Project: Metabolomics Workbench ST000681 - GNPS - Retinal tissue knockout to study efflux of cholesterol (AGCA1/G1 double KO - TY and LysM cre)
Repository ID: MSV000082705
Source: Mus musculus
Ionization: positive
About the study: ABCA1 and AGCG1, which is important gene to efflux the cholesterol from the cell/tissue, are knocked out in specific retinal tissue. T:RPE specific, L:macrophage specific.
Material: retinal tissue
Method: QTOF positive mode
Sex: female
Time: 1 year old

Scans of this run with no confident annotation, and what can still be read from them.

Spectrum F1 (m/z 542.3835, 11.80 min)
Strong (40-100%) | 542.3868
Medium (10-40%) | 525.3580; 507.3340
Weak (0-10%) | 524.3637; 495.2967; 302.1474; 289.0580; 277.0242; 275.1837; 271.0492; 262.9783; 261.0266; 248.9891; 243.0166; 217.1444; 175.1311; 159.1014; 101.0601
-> Neutral losses: NH3 to 525.3580. Fragments with one fitting formula: 101.0601 C5H9O2+.

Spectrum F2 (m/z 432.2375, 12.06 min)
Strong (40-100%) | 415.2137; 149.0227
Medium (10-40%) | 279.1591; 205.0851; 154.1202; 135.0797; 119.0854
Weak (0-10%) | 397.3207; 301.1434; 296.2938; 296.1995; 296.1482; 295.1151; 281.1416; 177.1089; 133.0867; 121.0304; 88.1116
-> Tentative composition C24H34NO6+.
Peak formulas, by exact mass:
- 119.0854 C9H11+
- 135.0797 C9H11O+
- 149.0227 C8H5O3+
- 205.0851 C12H13O3+
- 279.1591 C16H23O4+
- 415.2137 C24H31O6+ (NH3 lost)

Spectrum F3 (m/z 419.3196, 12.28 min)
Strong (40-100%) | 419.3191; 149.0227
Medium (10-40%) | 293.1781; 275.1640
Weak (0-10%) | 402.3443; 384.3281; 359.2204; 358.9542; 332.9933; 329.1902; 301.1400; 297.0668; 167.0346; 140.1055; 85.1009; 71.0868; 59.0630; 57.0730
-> Candidate ion formulas, none certain: C23H47O4S+ (score 0.09, explains 32%).
